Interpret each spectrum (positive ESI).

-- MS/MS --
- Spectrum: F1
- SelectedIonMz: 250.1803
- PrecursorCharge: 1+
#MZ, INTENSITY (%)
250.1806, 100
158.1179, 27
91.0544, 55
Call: C15H24NO2+; most likely C15H24NO2 as [M]+. No structure assigned. Retention time: 3.4 min.
Peaks: 91.0544 C7H7+; 158.1179 C8H16NO2+; 250.1806 C15H24NO2+ (precursor)
Ranked candidates: C[N+](C)(CCCCCC(=O)O)Cc1ccccc1 as [M]+ (in silico) (0.21); 8-(benzylamino)octanoic acid, O=C(O)CCCCCCCNCc1ccccc1 as [M+H]+ (0.03); not listed (0.76)

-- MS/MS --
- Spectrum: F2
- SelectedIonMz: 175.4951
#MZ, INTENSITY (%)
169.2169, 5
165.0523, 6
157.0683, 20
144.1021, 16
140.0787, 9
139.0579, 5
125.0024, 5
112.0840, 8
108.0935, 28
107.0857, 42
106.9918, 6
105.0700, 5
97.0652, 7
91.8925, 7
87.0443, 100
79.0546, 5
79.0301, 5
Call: Formula: undetermined. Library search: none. Retention time: 2.8 min.

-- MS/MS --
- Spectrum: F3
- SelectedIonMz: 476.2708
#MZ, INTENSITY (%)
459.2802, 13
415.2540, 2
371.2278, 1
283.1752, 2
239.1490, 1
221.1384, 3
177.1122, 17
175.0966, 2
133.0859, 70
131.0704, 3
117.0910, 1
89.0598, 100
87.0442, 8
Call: C19H42NO12+; most likely C19H38O12 as [M+NH4]+. No structure assigned. Retention time: 3.8 min.
Peaks: 87.0442 C4H7O2+; 89.0598 C4H9O2+; 133.0859 C6H13O3+; 177.1122 C8H17O4+
Ranked candidates for C19H38O12 [M+NH4]+: OCCOCCOCCOCCOCCOCCOCCOC1OCC(O)C(O)C1O (in silico) (0.14); OCCOCCOCCOCCOCCOCCOCCOC1OC(CO)C(O)C1O (in silico) (0.03); not listed (0.83)

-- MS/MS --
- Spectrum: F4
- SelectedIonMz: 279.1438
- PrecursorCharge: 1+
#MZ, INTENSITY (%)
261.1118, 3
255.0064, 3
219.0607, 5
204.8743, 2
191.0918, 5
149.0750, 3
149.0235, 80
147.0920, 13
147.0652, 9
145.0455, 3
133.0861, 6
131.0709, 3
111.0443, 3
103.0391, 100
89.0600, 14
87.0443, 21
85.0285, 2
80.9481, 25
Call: C12H23O7+; most likely C12H22O7 as [M+H]+. No structure assigned. Retention time: 2.8 min.
Peaks: 87.0443 C4H7O2+; 89.0600 C4H9O2+; 103.0391 C4H7O3+; 133.0861 C6H13O3+; 147.0652 C6H11O4+; 149.0235 C8H5O3+; 191.0918 C8H15O5+
Ranked candidates for C12H22O7 [M+H]+: 1,4,7,10,13,16-hexaoxacyclooctadecan-2-one, O=C1COCCOCCOCCOCCOCCO1 (0.44); C1=COCCOOCCOCCOCCOCCO1 (in silico) (0.03); not listed (0.53)

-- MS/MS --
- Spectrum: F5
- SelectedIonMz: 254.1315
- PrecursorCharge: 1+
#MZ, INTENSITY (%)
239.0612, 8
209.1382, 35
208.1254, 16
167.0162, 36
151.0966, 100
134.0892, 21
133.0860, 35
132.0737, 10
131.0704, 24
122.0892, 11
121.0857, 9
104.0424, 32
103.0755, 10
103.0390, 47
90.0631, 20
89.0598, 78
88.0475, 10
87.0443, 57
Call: Mass differences fit CH2O2 to 208.1254, C5H8O4 to 122.0892. Formula: undetermined. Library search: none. Retention time: 2.5 min.

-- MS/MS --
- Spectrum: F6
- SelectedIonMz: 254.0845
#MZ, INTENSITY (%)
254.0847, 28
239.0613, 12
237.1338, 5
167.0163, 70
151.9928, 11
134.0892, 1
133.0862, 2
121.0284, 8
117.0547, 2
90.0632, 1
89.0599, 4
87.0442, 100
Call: C12H16NO3S+; most likely C12H15NO3S as [M+H]+. No structure assigned. Class: Benzene and substituted derivatives. Retention time: 3.0 min.
Peaks: 87.0442 C4H7O2+; 121.0284 C7H5O2+; 151.9928 C7H4O2S+•; 167.0163 C8H7O2S+; 239.0613 C11H13NO3S+•; 254.0847 C12H16NO3S+ (precursor)
Ranked candidates for C12H15NO3S [M+H]+: CS(=O)c1ccc(C(=O)N2CCOCC2)cc1 (in silico) (0.17); not listed (0.83)

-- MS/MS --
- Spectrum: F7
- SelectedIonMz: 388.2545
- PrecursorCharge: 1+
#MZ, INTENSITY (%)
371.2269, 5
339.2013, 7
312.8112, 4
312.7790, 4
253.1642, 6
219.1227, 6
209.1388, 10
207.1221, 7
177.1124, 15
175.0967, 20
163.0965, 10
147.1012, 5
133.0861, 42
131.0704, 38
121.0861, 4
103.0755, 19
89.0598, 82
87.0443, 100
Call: [M+NH4]+ of C16H34O9; a weak lead is COC(COCCOCCOCCOCCOCCOCCO)OC or something close to it. Class: Organooxygen compounds. Retention time: 4.1 min.
Peaks: 87.0443 C4H7O2+; 89.0598 C4H9O2+; 103.0755 C5H11O2+; 121.0861 C5H13O3+; 131.0704 C6H11O3+; 133.0861 C6H13O3+; 147.1012 C7H15O3+; 163.0965 C7H15O4+; 175.0967 C8H15O4+; 177.1124 C8H17O4+; 207.1221 C9H19O5+; 209.1388 C9H21O5+; 253.1642 C11H25O6+; 339.2013 C15H31O8+; 371.2269 C16H35O9+
Ranked candidates for C16H34O9 [M+NH4]+: Octaethylene glycol, OCCOCCOCCOCCOCCOCCOCCOCCO (0.30); COC(COCCOCCOCCOCCOCCOCCO)OC (0.15); not listed (0.55)

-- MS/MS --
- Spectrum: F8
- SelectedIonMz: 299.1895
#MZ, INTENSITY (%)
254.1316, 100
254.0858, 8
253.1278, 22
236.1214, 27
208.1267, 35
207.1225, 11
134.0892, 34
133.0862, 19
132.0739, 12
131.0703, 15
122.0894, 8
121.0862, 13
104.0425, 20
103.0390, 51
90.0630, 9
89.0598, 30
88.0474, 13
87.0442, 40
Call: The ion is C12H28NO7+. The selected precursor is its M+1 isotope peak. Retention time: 2.4 min.

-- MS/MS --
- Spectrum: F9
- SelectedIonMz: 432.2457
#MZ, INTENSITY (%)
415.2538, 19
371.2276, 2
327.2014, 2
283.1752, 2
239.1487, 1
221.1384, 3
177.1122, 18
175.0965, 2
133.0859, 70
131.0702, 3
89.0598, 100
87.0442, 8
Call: Tentative composition C17H38NO11+. Retention time: 3.5 min.
Peaks: 87.0442 C4H7O2+; 89.0598 C4H9O2+; 133.0859 C6H13O3+; 177.1122 C8H17O4+
Ranked candidates for C17H34O11 [M+NH4]+: O=C(O)OCCOCCOCCOCCOCCOCCOCCOCCO (0.49); not listed (0.51)

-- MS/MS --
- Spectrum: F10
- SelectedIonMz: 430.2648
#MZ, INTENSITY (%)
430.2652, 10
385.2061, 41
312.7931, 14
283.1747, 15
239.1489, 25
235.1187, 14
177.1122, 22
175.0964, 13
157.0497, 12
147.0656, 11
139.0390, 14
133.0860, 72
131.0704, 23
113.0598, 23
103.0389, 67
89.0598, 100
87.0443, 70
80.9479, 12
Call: C18H40NO10+; most likely C18H36O10 as [M+NH4]+. No structure assigned. Retention time: 3.5 min.
Peaks: 87.0443 C4H7O2+; 89.0598 C4H9O2+; 103.0389 C4H7O3+; 113.0598 C6H9O2+; 131.0704 C6H11O3+; 133.0860 C6H13O3+; 139.0390 C7H7O3+; 147.0656 C6H11O4+; 157.0497 C7H9O4+; 175.0964 C8H15O4+; 177.1122 C8H17O4+; 235.1187 C10H19O6+; 239.1489 C10H23O6+; 283.1747 C12H27O7+; 385.2061 C16H33O10+; 430.2652 C18H40NO10+ (precursor)
Ranked candidates for C18H36O10 [M+NH4]+: CCOC(=O)COCCOCCOCCOCCOCCOCCOCCO (0.11); COC(=O)CCOCCOCCOCCOCCOCCOCCOCCO (0.06); not listed (0.83)

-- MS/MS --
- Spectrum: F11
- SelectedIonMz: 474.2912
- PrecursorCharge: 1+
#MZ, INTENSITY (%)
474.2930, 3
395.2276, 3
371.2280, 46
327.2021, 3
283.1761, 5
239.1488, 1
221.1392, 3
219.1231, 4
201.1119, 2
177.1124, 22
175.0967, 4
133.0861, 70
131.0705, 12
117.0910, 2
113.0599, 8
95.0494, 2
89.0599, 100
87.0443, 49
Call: C20H44NO11+; most likely C20H40O11 as [M+NH4]+. No structure assigned. Retention time: 4.3 min.
Peaks: 87.0443 C4H7O2+; 89.0599 C4H9O2+; 113.0599 C6H9O2+; 131.0705 C6H11O3+; 133.0861 C6H13O3+; 177.1124 C8H17O4+; 283.1761 C12H27O7+; 371.2280 C16H35O9+; 474.2930 C20H44NO11+ (precursor)
Ranked candidates for C20H40O11 [M+NH4]+: O=C(O)CCCOCCOCCOCCOCCOCCOCCOCCOCCO (in silico) (0.07); COC(=O)CCOCCOCCOCCOCCOCCOCCOCCOCCO (0.06); not listed (0.87)

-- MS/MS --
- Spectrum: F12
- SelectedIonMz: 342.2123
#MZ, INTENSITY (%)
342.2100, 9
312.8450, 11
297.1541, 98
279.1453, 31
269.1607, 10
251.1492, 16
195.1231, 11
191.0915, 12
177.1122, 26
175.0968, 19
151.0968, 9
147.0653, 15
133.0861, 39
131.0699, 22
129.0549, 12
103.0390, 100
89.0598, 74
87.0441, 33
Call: [M+NH4]+ of C14H28O8; a weak lead is CCOC(=O)COCCOCCOCCOCCOCCO or something close to it. Retention time: 2.6 min.
Peaks: 87.0441 C4H7O2+; 89.0598 C4H9O2+; 103.0390 C4H7O3+; 129.0549 C6H9O3+; 131.0699 C6H11O3+; 133.0861 C6H13O3+; 147.0653 C6H11O4+; 151.0968 C6H15O4+; 175.0968 C8H15O4+; 177.1122 C8H17O4+; 195.1231 C8H19O5+; 251.1492 C11H23O6+; 269.1607 C11H25O7+; 297.1541 C12H25O8+; 342.2100 C14H32NO8+ (precursor)
Ranked candidates for C14H28O8 [M+NH4]+: CCOC(=O)COCCOCCOCCOCCOCCO (0.42); not listed (0.58)

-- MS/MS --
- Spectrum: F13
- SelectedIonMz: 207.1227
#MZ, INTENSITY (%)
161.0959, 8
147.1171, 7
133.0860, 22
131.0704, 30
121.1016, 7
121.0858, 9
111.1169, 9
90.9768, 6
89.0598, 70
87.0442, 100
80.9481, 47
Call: By mass alone: 133.0860 C6H13O3+, 131.0704 C6H11O3+, 121.0858 C5H13O3+, 89.0598 C4H9O2+, 87.0442 C4H7O2+. Often a marker: 133.0860 (polyethylene glycol unit), 89.0598 (polyethylene glycol unit); isomers are possible. Formula: undetermined. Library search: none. Retention time: 2.5 min.

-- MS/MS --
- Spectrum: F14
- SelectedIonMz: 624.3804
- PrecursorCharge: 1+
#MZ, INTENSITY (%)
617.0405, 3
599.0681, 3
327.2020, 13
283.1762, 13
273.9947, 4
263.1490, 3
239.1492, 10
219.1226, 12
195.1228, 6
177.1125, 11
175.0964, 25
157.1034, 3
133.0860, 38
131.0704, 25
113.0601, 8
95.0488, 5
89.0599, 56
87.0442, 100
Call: By mass alone: 133.0860 C6H13O3+, 131.0704 C6H11O3+, 113.0601 C6H9O2+, 89.0599 C4H9O2+, 87.0442 C4H7O2+. Often a marker: 133.0860 (polyethylene glycol unit), 89.0599 (polyethylene glycol unit); isomers are possible. Formula: undetermined. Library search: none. Retention time: 4.1 min.

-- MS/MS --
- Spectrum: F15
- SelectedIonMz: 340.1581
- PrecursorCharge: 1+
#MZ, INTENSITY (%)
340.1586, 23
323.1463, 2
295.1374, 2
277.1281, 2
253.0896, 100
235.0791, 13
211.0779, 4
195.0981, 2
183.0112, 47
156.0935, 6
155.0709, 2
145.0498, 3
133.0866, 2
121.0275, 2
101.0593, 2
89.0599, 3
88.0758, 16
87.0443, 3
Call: Tentative composition C17H26NO4S+. Retention time: 3.2 min.
Peaks: 88.0758 C4H10NO+; 183.0112 C8H7O3S+; 235.0791 C13H15O2S+; 253.0896 C13H17O3S+; 340.1586 C17H26NO4S+ (precursor)

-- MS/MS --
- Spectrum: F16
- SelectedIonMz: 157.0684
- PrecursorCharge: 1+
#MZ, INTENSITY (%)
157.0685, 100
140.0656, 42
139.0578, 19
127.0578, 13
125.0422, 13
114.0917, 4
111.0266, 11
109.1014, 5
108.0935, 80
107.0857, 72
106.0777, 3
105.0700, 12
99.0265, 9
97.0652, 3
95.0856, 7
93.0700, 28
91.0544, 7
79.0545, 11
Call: C8H13OS+; most likely C8H12OS as [M+H]+. No structure assigned. Retention time: 4.2 min.
Peaks: 79.0545 C6H7+; 91.0544 C7H7+; 93.0700 C7H9+; 95.0856 C7H11+; 99.0265 C5H7S+; 105.0700 C8H9+; 107.0857 C8H11+; 109.1014 C8H13+; 111.0266 C6H7S+; 125.0422 C7H9S+; 127.0578 C7H11S+; 139.0578 C8H11S+; 157.0685 C8H13OS+ (precursor)

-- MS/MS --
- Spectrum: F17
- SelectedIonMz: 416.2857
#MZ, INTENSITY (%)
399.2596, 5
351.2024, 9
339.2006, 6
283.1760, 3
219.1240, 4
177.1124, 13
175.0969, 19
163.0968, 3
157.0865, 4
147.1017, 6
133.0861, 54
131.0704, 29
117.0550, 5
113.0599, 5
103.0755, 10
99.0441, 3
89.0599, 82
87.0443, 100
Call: Tentative composition C18H42NO9+. Retention time: 4.3 min.
Peaks: 87.0443 C4H7O2+; 89.0599 C4H9O2+; 103.0755 C5H11O2+; 113.0599 C6H9O2+; 117.0550 C5H9O3+; 131.0704 C6H11O3+; 133.0861 C6H13O3+; 147.1017 C7H15O3+; 157.0865 C8H13O3+; 175.0969 C8H15O4+; 177.1124 C8H17O4+; 339.2006 C15H31O8+; 399.2596 C18H39O9+
Ranked candidates for C18H38O9 [M+NH4]+: CCOC(COCCOCCOCCOCCOCCOCCO)OCC (in silico) (0.12); not listed (0.88)

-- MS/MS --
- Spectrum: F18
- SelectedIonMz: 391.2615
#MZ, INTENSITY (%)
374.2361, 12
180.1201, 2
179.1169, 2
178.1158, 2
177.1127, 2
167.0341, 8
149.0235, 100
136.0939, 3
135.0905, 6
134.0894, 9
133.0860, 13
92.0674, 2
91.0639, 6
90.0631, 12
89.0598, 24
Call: Mass differences fit NH3 to 374.2361. Ranked ion formulas (unconfirmed): C19H39N2O4S+ (score 0.58, explains 59%). If right, neutral C19H38N2O4S, [M+H]+. If C19H39N2O4S+: main product ions: 374.2361 C19H36NO4S+, 167.0341 C8H7O4+, 149.0235 C8H5O3+. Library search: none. Retention time: 3.5 min.

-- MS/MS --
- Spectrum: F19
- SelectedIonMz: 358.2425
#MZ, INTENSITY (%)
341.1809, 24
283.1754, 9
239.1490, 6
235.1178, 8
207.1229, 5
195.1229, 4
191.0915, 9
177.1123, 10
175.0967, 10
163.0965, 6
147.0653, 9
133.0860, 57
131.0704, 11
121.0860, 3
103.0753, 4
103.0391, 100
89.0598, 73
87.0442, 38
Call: Tentative composition C15H36NO8+. Retention time: 3.2 min.
Peaks: 87.0442 C4H7O2+; 89.0598 C4H9O2+; 103.0391 C4H7O3+; 103.0753 C5H11O2+; 131.0704 C6H11O3+; 133.0860 C6H13O3+; 147.0653 C6H11O4+; 163.0965 C7H15O4+; 175.0967 C8H15O4+; 177.1123 C8H17O4+; 191.0915 C8H15O5+; 195.1229 C8H19O5+; 239.1490 C10H23O6+; 283.1754 C12H27O7+

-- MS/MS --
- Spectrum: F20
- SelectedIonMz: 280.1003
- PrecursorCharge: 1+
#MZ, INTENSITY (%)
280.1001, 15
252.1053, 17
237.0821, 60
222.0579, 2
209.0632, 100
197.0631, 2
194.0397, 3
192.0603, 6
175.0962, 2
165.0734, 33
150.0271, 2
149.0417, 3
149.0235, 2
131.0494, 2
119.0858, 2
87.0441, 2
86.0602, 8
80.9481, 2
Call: Tentative composition C14H18NO3S+. Retention time: 3.8 min.
Peaks: 86.0602 C4H8NO+; 165.0734 C10H13S+; 209.0632 C11H13O2S+; 237.0821 C12H15NO2S+•; 252.1053 C13H18NO2S+; 280.1001 C14H18NO3S+ (precursor)

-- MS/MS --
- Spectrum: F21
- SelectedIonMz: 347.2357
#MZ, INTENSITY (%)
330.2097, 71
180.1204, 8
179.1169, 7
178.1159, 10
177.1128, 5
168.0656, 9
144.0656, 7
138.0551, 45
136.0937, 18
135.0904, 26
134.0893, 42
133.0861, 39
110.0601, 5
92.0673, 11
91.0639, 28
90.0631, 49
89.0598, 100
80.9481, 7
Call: Mass differences fit NH3 to 330.2097. By mass alone: 144.0656 C6H10NO3+, 138.0551 C7H8NO2+, 133.0861 C6H13O3+, 89.0598 C4H9O2+. Often a marker: 133.0861 (polyethylene glycol unit), 89.0598 (polyethylene glycol unit); isomers are possible. Formula: undetermined. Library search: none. Retention time: 3.2 min.

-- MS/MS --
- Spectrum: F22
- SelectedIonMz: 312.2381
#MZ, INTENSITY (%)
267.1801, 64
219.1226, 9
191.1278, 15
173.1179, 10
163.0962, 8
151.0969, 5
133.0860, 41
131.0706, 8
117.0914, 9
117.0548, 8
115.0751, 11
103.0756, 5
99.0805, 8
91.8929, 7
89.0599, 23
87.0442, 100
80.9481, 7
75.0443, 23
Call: Tentative composition C14H34NO6+. This spectrum alone may not be enough to confirm it. Retention time: 3.5 min.
Peaks: 75.0443 C3H7O2+; 87.0442 C4H7O2+; 89.0599 C4H9O2+; 99.0805 C6H11O+; 103.0756 C5H11O2+; 115.0751 C6H11O2+; 117.0548 C5H9O3+; 117.0914 C6H13O2+; 131.0706 C6H11O3+; 133.0860 C6H13O3+; 151.0969 C6H15O4+; 163.0962 C7H15O4+; 267.1801 C12H27O6+

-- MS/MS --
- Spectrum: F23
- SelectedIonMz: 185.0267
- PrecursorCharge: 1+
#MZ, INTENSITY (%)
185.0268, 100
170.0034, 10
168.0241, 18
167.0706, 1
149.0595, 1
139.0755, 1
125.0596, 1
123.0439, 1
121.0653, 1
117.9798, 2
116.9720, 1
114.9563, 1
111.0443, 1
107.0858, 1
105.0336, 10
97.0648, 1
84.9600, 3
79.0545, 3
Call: Tentative composition C8H9O3S+. Retention time: 2.7 min.
Peaks: 79.0545 C6H7+; 97.0648 C6H9O+; 105.0336 C7H5O+; 111.0443 C6H7O2+; 121.0653 C8H9O+; 123.0439 C7H7O2+; 125.0596 C7H9O2+; 168.0241 C8H8O2S+•; 170.0034 C7H6O3S+•; 185.0268 C8H9O3S+ (precursor)

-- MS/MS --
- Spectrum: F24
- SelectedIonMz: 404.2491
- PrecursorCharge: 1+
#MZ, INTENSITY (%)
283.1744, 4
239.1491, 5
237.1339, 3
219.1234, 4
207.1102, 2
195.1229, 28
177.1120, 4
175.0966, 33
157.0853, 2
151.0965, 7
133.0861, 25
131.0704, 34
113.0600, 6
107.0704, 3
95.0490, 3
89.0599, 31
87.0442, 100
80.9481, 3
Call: Tentative composition C16H38NO10+. Retention time: 3.1 min.
Peaks: 87.0442 C4H7O2+; 89.0599 C4H9O2+; 113.0600 C6H9O2+; 131.0704 C6H11O3+; 133.0861 C6H13O3+; 151.0965 C6H15O4+; 175.0966 C8H15O4+; 177.1120 C8H17O4+; 195.1229 C8H19O5+; 219.1234 C10H19O5+; 239.1491 C10H23O6+

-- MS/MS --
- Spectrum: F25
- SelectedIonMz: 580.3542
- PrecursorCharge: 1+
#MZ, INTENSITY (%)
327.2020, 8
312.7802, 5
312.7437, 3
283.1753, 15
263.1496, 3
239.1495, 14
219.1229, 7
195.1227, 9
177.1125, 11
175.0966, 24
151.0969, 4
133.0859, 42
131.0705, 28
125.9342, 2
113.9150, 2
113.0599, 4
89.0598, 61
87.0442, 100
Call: Tentative composition C24H54NO14+. Class: Organooxygen compounds. Retention time: 4.0 min.
Peaks: 87.0442 C4H7O2+; 89.0598 C4H9O2+; 113.0599 C6H9O2+; 131.0705 C6H11O3+; 133.0859 C6H13O3+; 175.0966 C8H15O4+; 177.1125 C8H17O4+; 195.1227 C8H19O5+; 219.1229 C10H19O5+; 239.1495 C10H23O6+; 283.1753 C12H27O7+; 327.2020 C14H31O8+
Ranked candidates for C24H50O14 [M+NH4]+: OCCOCCOCCOCCOCCOCCOCCOCCOCCOCCOCCOCCOO (0.20); OCCOCCOCCOCCOCCOCCOOCCOCCOCCOCCOCCOCCO (0.04); not listed (0.76)

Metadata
Source given for the study: Ocean Environmental Samples
Mass spectrometer: Q Exactive
This injection: method: Q Exactive
Study: 220420 EcoHABMBARI0421 EnvMetabOrbi
Tags: Ocean
Repository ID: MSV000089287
